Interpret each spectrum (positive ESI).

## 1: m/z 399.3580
399.355/14[precursor] 397.197/6 321.206/8 298.300/6 297.300/20 296.335/5
296.294/100[C19H38NO+ (C4H9NO2 lost)] 160.053/4
Interpretation: [M+H]+ of C23H46N2O3; probably pendecamaine, CCCCCCCCCCCCCCCC(=O)NCCC[N+](C)(C)CC(=O)[O-] or a near isomer. Likely class: Carboxylic acids and derivatives. Confidence 0.80. Observed at 5.0 min.
Ranked candidates for C23H46N2O3 [M+H]+: pendecamaine, CCCCCCCCCCCCCCCC(=O)NCCC[N+](C)(C)CC(=O)[O-] (0.80); something else (0.20)

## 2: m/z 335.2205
335.218/11[precursor] 294.244/5 277.215/4 247.132/4[C13H20NaO3+ (C5H12O lost)] 238.118/9 235.127/4
234.158/6 221.115/6[C11H18NaO3+ (C7H14O lost)] 207.131/12 206.128/100 205.120/4[C11H18NaO2+ (C7H14O2 lost)] 135.078/26[C7H12NaO+]
Interpretation: C18H32NaO4+; most likely C18H32O4 as [M+Na]+. No structure assigned. Confidence 0.76. Observed at 5.6 min.

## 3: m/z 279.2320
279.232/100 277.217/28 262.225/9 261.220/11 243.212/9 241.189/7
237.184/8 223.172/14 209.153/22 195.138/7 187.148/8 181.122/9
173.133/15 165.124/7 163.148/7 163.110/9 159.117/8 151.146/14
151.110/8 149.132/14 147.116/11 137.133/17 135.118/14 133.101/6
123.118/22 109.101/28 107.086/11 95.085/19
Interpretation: Ion formula C18H31O2+; adduct and structure open. May be an in-source fragment. Observed at 5.6 min.

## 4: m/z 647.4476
336.223/19 335.220/100 318.213/4 317.208/10[C18H30NaO3+] 247.130/10[C13H20NaO3+] 208.103/7
207.100/65[C10H16NaO3+] 206.127/5 195.099/3
Interpretation: Ion formula probably C36H64NaO8+. Confidence 0.59. Observed at 5.8 min.

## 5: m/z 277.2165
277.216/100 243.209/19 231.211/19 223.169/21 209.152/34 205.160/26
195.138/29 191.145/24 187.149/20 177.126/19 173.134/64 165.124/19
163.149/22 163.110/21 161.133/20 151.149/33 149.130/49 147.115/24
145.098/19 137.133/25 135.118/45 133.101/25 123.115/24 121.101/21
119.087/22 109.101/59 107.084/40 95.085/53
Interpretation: Ion formula C18H29O2+; adduct and structure open. Observed at 5.9 min.

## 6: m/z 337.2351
337.235/95[precursor] 335.218/28 319.225/55[C18H32NaO3+ (H2O lost)] 317.207/15 314.140/9 302.222/11
296.125/15 291.123/15 249.146/12[C13H22NaO3+ (C5H12O lost)] 248.134/24 247.128/48 223.128/22
217.160/15 208.104/14 207.099/100[C10H16NaO3+ (C8H18O lost)] 206.131/8 195.135/13[C10H20NaO2+ (C8H14O2 lost)] 195.098/10[C9H16NaO3+ (C9H18O lost)]
194.125/30 193.116/8 177.129/11 176.119/10 167.099/8 166.098/9
157.101/12[C12H13+ (C6H21NaO4 lost)] 151.023/12 150.099/11 149.094/85[C8H14NaO+ (C10H20O3 lost)]
Interpretation: Tentatively the lipid FA 18:1;O2 (C18H34O4, [M+Na]+). A better scan would help confirm this. Confidence 0.50. Observed at 6.2 min.

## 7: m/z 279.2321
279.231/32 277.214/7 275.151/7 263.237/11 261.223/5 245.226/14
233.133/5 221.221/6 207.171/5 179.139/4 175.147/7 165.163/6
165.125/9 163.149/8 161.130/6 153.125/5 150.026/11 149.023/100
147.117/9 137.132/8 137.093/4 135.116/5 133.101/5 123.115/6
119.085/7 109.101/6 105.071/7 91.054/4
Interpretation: Ion formula C18H31O2+; adduct and structure open. Some main peaks are unassigned, so the spectrum may be mixed. Observed at 6.2 min.

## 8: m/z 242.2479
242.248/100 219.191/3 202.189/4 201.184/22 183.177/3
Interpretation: Ion formula probably C15H32NO+. A better scan would help confirm this. Observed at 6.3 min.

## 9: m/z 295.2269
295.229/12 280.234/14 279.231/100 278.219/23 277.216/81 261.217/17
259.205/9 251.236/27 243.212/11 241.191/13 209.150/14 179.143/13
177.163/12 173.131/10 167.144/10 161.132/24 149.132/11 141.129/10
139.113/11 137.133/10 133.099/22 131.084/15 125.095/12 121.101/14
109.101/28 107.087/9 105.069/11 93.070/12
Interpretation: Ion formula C18H31O3+; adduct and structure open. Observed at 6.3 min.

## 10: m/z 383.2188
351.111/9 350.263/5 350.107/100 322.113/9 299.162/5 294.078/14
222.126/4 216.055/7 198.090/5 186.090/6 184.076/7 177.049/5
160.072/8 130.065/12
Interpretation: Ion formula probably C22H32NaO4+. A better scan would help confirm this. Some main peaks are unassigned, so the spectrum may be mixed. Observed at 6.3 min.

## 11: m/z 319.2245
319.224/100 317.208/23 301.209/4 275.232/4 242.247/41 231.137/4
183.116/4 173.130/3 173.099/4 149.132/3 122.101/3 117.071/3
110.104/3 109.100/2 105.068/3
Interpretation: Ion formula C18H32NaO3+; adduct and structure open. A better scan would help confirm this. Observed at 6.3 min.

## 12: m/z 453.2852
453.283/12[precursor] 451.058/7 450.057/4 436.280/5 435.268/7 419.074/4
416.076/19 415.083/9 414.084/9 319.229/11[C20H31O3+ (C5H10O4 lost)] 277.217/6[C18H29O2+ (C7H12O5 lost)] 262.065/5
259.205/4[C18H27O+ (C7H14O6 lost)] 251.048/4 249.054/7 248.047/4 227.089/5 223.193/4
222.193/12 221.189/100[C15H25O+] 221.114/4 207.174/5[C14H23O+] 179.142/5[C12H19O+] 179.103/5
167.072/5 151.148/4[C11H19+] 139.077/7 123.081/13[C8H11O+]
Interpretation: Ion formula probably C25H41O7+. Confidence 0.51. Observed at 6.9 min.

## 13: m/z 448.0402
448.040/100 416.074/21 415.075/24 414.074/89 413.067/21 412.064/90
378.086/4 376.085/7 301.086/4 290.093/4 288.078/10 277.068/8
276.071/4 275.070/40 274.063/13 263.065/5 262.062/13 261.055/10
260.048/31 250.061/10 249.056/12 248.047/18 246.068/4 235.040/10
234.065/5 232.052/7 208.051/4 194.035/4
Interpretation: Likely metal adduct ion. Confidence 0.51. Observed at 7.0 min.

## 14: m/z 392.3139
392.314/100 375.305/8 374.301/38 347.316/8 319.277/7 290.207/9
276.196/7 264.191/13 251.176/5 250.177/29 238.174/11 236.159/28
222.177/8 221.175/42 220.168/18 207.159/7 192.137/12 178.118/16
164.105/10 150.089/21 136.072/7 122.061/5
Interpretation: Ion formula probably C24H42NO3+. A better scan would help confirm this. Some main peaks are unassigned, so the spectrum may be mixed. Observed at 7.4 min.

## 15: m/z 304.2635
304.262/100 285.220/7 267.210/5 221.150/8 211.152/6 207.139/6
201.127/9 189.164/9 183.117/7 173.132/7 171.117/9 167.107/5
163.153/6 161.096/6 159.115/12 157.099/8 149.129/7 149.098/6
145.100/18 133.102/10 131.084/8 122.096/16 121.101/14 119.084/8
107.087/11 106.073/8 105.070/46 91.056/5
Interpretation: Ion formula C20H34NO+; adduct and structure open. Observed at 7.4 min.

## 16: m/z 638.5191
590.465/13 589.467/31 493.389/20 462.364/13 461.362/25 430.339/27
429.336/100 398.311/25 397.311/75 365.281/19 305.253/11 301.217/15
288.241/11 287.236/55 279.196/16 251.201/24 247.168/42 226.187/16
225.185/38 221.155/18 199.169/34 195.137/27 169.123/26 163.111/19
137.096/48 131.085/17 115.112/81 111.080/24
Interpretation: Fragments with one fitting formula: 169.123 C10H17O2+, 131.085 C10H11+. Observed at 7.5 min.

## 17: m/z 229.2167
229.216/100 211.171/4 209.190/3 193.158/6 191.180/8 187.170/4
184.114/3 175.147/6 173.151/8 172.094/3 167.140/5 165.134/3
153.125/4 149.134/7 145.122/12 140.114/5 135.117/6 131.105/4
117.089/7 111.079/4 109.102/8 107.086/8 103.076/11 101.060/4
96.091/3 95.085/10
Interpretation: Ion formula C14H29O2+; adduct and structure open. A better scan would help confirm this. Observed at 7.5 min.

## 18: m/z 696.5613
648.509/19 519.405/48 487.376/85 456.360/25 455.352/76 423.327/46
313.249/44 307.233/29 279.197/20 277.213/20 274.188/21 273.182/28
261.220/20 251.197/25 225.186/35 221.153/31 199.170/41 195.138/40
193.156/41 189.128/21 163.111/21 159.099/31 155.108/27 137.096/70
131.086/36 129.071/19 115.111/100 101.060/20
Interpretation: Fragments with one fitting formula: 131.086 C10H11+, 129.071 C10H9+. Observed at 7.6 min.

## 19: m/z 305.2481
305.248/100[precursor] 288.239/8 287.238/7[C20H31O+ (H2O lost)] 269.222/9 259.239/9 259.205/9[C18H27O+ (C2H6O lost)]
249.182/8 235.168/12[C15H23O2+ (C5H10 lost)] 221.153/22[C14H21O2+ (C6H12 lost)] 207.137/9[C13H19O2+ (C7H14 lost)] 193.122/12[C12H17O2+ (C8H16 lost)] 177.164/7[C13H21+ (C7H12O2 lost)]
175.149/9[C13H19+ (C7H14O2 lost)] 167.107/6[C10H15O2+ (C10H18 lost)] 163.149/6[C12H19+ (C8H14O2 lost)] 161.134/7 157.098/6 151.148/6[C11H19+ (C9H14O2 lost)]
149.096/6[C10H13O+ (C10H20O lost)] 147.117/6[C11H15+ (C9H18O2 lost)] 137.135/8 133.102/10[C10H13+ (C10H20O2 lost)] 131.086/13[C10H11+ (C10H22O2 lost)] 129.069/6[C10H9+ (C10H24O2 lost)]
121.100/11 119.085/15[C9H11+ (C11H22O2 lost)] 107.085/11[C8H11+ (C12H22O2 lost)] 95.086/9[C7H11+]
Interpretation: C20H33O2+; most likely C20H32O2 as [M+H]+. No structure assigned. Confidence 0.78. Observed at 8.0 min.

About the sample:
Organism: Cyanobacteria
Instrument: maXis
Study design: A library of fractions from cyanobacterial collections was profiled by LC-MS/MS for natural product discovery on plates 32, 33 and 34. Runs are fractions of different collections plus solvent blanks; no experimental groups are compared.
Data set: Cyanobacteria Plate 32 33 34
Repository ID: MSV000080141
